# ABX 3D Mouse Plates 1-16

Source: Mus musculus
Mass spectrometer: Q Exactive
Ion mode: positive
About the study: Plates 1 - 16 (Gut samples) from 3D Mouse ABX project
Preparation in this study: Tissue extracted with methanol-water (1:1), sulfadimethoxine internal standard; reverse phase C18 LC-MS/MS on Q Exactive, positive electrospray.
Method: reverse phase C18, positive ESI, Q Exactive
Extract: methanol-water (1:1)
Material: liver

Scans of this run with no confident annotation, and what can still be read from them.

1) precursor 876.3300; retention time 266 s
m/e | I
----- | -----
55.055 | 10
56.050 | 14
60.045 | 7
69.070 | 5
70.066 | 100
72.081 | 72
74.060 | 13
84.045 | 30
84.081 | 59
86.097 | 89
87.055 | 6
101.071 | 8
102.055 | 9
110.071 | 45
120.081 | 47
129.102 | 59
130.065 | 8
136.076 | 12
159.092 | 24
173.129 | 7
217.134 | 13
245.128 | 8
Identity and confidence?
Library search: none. No formula scored well. Low-mass fragments fit 173.129 C8H17N2O2+, 159.092 C10H11N2+, 136.076 C8H10NO+, 130.065 C9H8N+, 129.102 C6H13N2O+, 120.081 C8H10N+, 110.071 C5H8N3+, 102.055 C4H8NO2+, 101.071 C4H9N2O+, 87.055 C3H7N2O+, 86.097 C5H12N+, 84.081 C5H10N+, 84.045 C4H6NO+, 74.060 C3H8NO+, 72.081 C4H10N+, 70.066 C4H8N+, 69.070 C5H9+, 60.045 C2H6NO+, 56.050 C3H6N+, 55.055 C4H7+.

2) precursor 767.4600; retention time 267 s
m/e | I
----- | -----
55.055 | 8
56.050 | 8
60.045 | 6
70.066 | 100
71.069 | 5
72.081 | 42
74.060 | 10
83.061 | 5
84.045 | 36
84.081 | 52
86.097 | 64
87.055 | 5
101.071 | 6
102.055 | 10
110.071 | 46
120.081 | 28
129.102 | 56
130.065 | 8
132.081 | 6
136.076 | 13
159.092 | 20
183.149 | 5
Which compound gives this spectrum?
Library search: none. No formula scored well. Low-mass fragments fit 159.092 C10H11N2+, 136.076 C8H10NO+, 132.081 C9H10N+, 130.065 C9H8N+, 129.102 C6H13N2O+, 120.081 C8H10N+, 110.071 C5H8N3+, 102.055 C4H8NO2+, 101.071 C4H9N2O+, 86.097 C5H12N+, 84.081 C5H10N+, 84.045 C4H6NO+, 83.061 C4H7N2+, 74.060 C3H8NO+, 72.081 C4H10N+, 70.066 C4H8N+, 60.045 C2H6NO+, 56.050 C3H6N+, 55.055 C4H7+.

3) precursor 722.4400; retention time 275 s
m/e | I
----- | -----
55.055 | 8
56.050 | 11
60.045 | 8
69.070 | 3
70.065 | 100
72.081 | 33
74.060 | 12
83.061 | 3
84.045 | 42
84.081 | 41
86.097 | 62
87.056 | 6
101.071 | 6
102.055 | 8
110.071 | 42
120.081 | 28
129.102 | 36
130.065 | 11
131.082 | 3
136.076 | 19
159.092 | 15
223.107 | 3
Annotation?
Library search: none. No formula scored well. Low-mass fragments fit 159.092 C10H11N2+, 136.076 C8H10NO+, 130.065 C9H8N+, 129.102 C6H13N2O+, 120.081 C8H10N+, 110.071 C5H8N3+, 102.055 C4H8NO2+, 101.071 C4H9N2O+, 87.056 C3H7N2O+, 86.097 C5H12N+, 84.081 C5H10N+, 84.045 C4H6NO+, 74.060 C3H8NO+, 72.081 C4H10N+, 70.065 C4H8N+, 60.045 C2H6NO+, 56.050 C3H6N+, 55.055 C4H7+.
